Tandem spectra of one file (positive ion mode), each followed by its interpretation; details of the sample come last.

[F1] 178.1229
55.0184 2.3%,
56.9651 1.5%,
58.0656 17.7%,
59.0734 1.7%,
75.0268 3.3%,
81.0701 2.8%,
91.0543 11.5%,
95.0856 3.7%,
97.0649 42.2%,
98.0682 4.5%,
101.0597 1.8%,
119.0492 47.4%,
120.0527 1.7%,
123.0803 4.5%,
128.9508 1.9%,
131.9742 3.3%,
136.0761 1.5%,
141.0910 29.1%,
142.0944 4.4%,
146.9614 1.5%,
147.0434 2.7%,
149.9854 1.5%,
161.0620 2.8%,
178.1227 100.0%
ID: Tentatively trimethyl(phenacyl)azanium, C[N+](C)(C)CC(=O)c1ccccc1 (C11H16NO, [M]+). Eluted at 0.8 min.
Peak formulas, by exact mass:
  55.0184: C3H3O+ (loss of C8H13N)
  58.0656: C3H8N+ (loss of C8H8O)
  81.0701: C6H9+ (loss of C5H7NO)
  91.0543: C7H7+ (loss of C4H9NO)
  95.0856: C7H11+ (loss of C4H5NO)
  97.0649: C6H9O+ (loss of C5H7N)
  119.0492: C8H7O+ (loss of C3H9N)
  178.1227: C11H16NO+ precursor
Possible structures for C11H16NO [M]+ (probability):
  trimethyl(phenacyl)azanium, C[N+](C)(C)CC(=O)c1ccccc1 0.69
  not listed 0.31

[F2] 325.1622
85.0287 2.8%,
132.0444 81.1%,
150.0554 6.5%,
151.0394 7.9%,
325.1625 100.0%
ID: Ion formula probably C15H26NaO6+. A better scan would help confirm this. Eluted at 1.1 min.

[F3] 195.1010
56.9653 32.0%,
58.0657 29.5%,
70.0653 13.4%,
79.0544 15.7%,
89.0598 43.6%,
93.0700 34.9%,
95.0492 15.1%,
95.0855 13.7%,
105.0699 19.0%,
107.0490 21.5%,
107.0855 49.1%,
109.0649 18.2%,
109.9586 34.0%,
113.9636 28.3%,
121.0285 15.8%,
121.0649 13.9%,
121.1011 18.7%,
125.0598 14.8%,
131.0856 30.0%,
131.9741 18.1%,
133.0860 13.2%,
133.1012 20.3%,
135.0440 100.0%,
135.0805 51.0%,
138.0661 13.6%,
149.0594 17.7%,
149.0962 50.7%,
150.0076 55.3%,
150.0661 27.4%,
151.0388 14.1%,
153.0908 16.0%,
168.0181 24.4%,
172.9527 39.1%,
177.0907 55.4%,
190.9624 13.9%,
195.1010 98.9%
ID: Neutral losses: H2O to 177.0907, CH2O2 to 149.0962, C2H4O2 to 135.0805, CH2O2 + H2O to 131.0856. Low-mass fragments fit 131.0856 C10H11+, 107.0855 C8H11+, 105.0699 C8H9+, 95.0855 C7H11+, 93.0700 C7H9+, 89.0598 C4H9O2+, 79.0544 C6H7+, 70.0653 C4H8N+, 58.0657 C3H8N+. Often a marker: 89.0598 (polyethylene glycol unit); isomers are possible. Eluted at 1.2 min.

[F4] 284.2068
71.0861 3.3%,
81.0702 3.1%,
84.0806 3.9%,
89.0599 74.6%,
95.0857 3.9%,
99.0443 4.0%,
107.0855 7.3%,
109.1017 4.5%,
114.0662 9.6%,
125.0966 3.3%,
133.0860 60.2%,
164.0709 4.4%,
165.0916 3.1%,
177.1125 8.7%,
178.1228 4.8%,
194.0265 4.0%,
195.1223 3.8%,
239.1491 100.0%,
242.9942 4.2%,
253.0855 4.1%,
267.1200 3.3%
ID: Tentatively 3,6,9,12,15-Pentaoxaheptadecan-1-ol, CCOCCOCCOCCOCCOCCO (C12H26O6, [M+NH4]+). Likely class: Organooxygen compounds. Eluted at 0.9 min.
Peak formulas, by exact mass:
  89.0599: C4H9O2+ (loss of C8H21NO4)
  99.0443: C5H7O2+ (loss of C7H23NO4)
  107.0855: C8H11+ (loss of C4H19NO6)
  109.1017: C8H13+ (loss of C4H17NO6)
  239.1491: C10H23O6+ (loss of C2H7N)
Possible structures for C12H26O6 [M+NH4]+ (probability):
  3,6,9,12,15-Pentaoxaheptadecan-1-ol, CCOCCOCCOCCOCCOCCO 0.51
  not listed 0.49

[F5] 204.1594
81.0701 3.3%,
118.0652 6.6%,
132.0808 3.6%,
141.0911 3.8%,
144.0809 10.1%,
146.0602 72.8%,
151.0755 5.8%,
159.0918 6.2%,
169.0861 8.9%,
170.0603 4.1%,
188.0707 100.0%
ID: Ion formula probably C10H22NO3+. A better scan would help confirm this. Some main peaks are unassigned, so the spectrum may be mixed. Eluted at 1.0 min.

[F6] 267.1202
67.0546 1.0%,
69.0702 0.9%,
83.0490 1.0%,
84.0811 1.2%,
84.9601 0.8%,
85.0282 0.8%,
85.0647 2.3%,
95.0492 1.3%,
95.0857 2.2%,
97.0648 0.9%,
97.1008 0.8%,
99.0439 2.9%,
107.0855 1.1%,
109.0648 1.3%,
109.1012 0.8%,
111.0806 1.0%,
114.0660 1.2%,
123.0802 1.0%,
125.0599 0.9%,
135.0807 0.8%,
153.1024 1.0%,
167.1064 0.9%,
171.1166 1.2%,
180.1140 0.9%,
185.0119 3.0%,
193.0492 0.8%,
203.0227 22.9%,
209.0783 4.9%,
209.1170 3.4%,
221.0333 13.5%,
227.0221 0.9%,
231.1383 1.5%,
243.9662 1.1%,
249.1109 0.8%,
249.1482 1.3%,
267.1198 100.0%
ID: Ion formula probably C12H20NaO5+. This ion alone may not settle the call. Eluted at 0.9 min.

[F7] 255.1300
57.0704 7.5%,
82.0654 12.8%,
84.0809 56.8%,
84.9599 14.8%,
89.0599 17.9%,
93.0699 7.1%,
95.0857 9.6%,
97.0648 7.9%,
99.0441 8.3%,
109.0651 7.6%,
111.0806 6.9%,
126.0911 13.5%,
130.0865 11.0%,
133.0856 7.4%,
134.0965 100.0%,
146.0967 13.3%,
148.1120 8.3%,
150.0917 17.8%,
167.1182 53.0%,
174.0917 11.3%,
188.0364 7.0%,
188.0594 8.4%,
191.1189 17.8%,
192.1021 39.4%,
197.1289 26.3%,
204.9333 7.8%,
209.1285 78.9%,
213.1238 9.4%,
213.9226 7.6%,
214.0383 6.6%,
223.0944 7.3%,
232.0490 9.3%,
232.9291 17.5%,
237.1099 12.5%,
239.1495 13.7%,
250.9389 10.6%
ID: Low-mass fragments fit 95.0857 C7H11+, 89.0599 C4H9O2+, 84.0809 C5H10N+, 82.0654 C5H8N+. Often a marker: 89.0599 (polyethylene glycol unit), 84.0809 (lysine or pipecolate immonium); isomers are possible. Eluted at 1.1 min.

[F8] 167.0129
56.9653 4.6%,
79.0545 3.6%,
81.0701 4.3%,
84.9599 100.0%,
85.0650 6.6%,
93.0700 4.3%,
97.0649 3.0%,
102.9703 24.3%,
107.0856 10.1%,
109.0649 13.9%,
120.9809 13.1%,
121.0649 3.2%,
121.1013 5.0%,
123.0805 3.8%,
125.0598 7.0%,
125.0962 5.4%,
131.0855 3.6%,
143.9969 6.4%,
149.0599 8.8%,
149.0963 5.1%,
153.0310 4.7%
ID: Probably not a sample metabolite as such: calcium adduct ion, CaC5H7N2O2+. A better scan would help confirm this. Eluted at 1.0 min.

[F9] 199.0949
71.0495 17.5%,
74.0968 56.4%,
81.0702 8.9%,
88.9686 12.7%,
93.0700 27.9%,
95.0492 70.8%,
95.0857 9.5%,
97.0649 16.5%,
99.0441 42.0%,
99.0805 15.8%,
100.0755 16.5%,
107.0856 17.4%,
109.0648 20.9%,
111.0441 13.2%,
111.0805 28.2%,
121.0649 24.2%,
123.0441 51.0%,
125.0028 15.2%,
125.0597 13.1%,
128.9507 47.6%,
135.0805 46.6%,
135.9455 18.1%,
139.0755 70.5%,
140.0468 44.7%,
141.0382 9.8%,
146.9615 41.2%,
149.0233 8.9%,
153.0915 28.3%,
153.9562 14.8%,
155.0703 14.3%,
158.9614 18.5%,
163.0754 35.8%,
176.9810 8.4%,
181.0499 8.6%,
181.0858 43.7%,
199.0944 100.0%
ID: Neutral losses: H2O to 181.0858. Low-mass fragments fit 107.0856 C8H11+, 95.0857 C7H11+, 93.0700 C7H9+, 81.0702 C6H9+. Eluted at 0.8 min.

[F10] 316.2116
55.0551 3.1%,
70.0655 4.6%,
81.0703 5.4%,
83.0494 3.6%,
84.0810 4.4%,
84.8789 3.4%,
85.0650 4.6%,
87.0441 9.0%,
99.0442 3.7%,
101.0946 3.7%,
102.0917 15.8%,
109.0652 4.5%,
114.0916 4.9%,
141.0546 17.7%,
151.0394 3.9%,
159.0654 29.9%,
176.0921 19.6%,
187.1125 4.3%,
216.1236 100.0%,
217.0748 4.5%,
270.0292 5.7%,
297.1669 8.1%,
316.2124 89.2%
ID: Tentatively COC(=O)CCC(=O)OCCN1C(C)(C)CC(O)CC1(C)C (C16H29NO5, [M+H]+). Eluted at 1.0 min.
Peak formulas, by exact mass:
  70.0655: C4H8N+
  81.0703: C6H9+
  84.0810: C5H10N+
  85.0650: C5H9O+
  87.0441: C4H7O2+
  102.0917: C5H12NO+
  109.0652: C7H9O+
  114.0916: C6H12NO+
  141.0546: C7H9O3+ (loss of C9H21NO2)
  159.0654: C7H11O4+ (loss of C9H19NO)
  176.0921: C7H14NO4+ (loss of C9H16O)
  187.1125: C13H15O+ (loss of C3H15NO4)
  216.1236: C10H18NO4+ (loss of C6H12O)
  316.2124: C16H30NO5+ precursor
Possible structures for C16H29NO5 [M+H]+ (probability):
  COC(=O)CCC(=O)OCCN1C(C)(C)CC(O)CC1(C)C 0.61
  C=C(CC(=O)OC)OOCCN1C(C)(C)CC(O)CC1(C)C 0.06
  COC(=O)CCC(=O)OCCN1C(C)(C)CCC(O)C1(C)C 0.03
  not listed 0.30

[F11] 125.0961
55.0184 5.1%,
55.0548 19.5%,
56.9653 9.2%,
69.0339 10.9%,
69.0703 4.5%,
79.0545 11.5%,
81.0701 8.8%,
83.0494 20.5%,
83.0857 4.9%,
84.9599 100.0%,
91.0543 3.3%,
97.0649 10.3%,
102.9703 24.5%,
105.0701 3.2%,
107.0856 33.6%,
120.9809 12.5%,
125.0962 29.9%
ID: C8H13O+; most likely C8H12O as [M+H]+. No structure assigned. Some main peaks are unassigned, so the spectrum may be mixed. Eluted at 0.8 min.

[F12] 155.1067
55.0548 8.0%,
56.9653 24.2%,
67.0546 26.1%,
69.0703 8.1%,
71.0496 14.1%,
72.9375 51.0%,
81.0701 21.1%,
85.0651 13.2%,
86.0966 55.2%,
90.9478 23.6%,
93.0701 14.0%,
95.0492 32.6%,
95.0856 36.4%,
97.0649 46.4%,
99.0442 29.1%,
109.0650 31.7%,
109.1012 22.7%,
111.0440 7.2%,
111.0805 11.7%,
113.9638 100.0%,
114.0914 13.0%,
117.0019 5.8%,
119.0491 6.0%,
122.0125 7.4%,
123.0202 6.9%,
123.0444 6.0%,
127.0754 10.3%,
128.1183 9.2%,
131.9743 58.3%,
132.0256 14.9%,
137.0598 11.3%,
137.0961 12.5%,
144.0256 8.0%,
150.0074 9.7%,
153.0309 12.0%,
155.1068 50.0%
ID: Neutral losses: CH2O2 to 109.1012, C2H6O to 109.0650, C4H8 to 99.0442, C2H4O2 to 95.0856. Low-mass fragments fit 109.1012 C8H13+, 95.0856 C7H11+, 93.0701 C7H9+, 86.0966 C5H12N+, 81.0701 C6H9+, 69.0703 C5H9+, 67.0546 C5H7+, 55.0548 C4H7+. Often a marker: 86.0966 (leucine or isoleucine immonium); isomers are possible. Eluted at 1.0 min.

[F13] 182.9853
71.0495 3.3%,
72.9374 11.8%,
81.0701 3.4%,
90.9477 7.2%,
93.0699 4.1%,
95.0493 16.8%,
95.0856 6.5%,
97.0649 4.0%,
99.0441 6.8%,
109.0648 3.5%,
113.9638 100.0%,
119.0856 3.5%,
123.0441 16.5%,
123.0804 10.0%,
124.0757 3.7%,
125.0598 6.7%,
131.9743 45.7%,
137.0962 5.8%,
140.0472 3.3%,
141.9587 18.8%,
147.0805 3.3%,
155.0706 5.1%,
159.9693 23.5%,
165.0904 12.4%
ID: Probably not a sample metabolite as such: iron adduct ion, FeC5H7N2O2+. A better scan would help confirm this. Eluted at 0.8 min.

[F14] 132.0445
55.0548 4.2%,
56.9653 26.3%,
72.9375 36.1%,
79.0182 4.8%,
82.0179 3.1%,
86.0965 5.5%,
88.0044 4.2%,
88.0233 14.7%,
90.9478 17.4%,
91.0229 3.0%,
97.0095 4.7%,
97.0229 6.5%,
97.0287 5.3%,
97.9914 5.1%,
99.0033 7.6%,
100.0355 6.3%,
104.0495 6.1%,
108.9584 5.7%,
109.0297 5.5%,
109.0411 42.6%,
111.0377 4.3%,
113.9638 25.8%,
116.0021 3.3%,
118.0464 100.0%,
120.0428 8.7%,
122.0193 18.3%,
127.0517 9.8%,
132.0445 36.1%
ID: Ion formula probably C8H6NO+. This spectrum alone may not be enough to confirm it. Some main peaks are unassigned, so the spectrum may be mixed. Eluted at 1.0 min.

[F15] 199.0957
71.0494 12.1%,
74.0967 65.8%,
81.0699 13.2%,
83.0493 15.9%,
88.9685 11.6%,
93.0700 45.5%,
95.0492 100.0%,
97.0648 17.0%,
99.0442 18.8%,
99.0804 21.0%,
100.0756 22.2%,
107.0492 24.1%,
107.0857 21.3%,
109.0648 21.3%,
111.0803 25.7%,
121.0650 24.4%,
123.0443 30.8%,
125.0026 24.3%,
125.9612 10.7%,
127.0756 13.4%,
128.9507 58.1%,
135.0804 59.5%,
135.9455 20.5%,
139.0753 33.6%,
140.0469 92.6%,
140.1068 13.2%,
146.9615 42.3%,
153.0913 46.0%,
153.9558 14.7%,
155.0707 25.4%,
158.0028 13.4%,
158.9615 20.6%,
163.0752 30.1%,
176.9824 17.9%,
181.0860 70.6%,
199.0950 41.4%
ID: C10H15O4+; most likely C10H14O4 as [M+H]+. No structure assigned. A better scan would help confirm this. Eluted at 1.0 min.
Peak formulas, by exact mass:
  71.0494: C4H7O+ (loss of C6H8O3)
  81.0699: C6H9+ (loss of C4H6O4)
  83.0493: C5H7O+ (loss of C5H8O3)
  93.0700: C7H9+ (loss of C3H6O4)
  95.0492: C6H7O+ (loss of C4H8O3)
  97.0648: C6H9O+ (loss of C4H6O3)
  99.0442: C5H7O2+ (loss of C5H8O2)
  99.0804: C6H11O+ (loss of C4H4O3)
  107.0492: C7H7O+ (loss of C3H8O3)
  107.0857: C8H11+ (loss of C2H4O4)
  109.0648: C7H9O+ (loss of C3H6O3)
  111.0803: C7H11O+ (loss of C3H4O3)
  121.0650: C8H9O+ (loss of C2H6O3)
  123.0443: C7H7O2+ (loss of C3H8O2)
  127.0756: C7H11O2+ (loss of C3H4O2)
  135.0804: C9H11O+ (loss of CH2O2 + H2O)
  139.0753: C8H11O2+ (loss of C2H4O2)
  140.0469: C7H8O3+•
  153.0913: C9H13O2+ (loss of CH2O2)
  155.0707: C8H11O3+ (loss of C2H4O)
  163.0752: C10H11O2+ (loss of 2 H2O)
  181.0860: C10H13O3+ (loss of H2O)
  199.0950: C10H15O4+ precursor
Possible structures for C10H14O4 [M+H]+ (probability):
  1-(2-methyl-5-oxooxolan-2-yl)pentane-1,4-dione, CC(=O)CCC(=O)C1(C)CCC(=O)O1 0.16
  CC1C2OC3(C)CC(=O)C1CC3(O)O2 0.04
  decane-2,3,8,9-tetrone, CC(=O)C(=O)CCCCC(=O)C(C)=O 0.03
  2-(3-carboxy-2-hydroxypropyl)-3-methyl-2-cyclopentenone, CC1=C(CC(O)CC(=O)O)C(=O)CC1 0.03
  not listed 0.74

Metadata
Source: Homo sapiens
Mass spectrometer: Q Exactive
Study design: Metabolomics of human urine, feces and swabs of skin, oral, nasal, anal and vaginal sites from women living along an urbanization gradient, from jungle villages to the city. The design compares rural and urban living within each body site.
Extract: ethanol-water (9:1)
Material: vagina
Clinical group: healthy
Method: C18 positive ESI, Q Exactive
Data set: Amerindians UrbanizationGradient
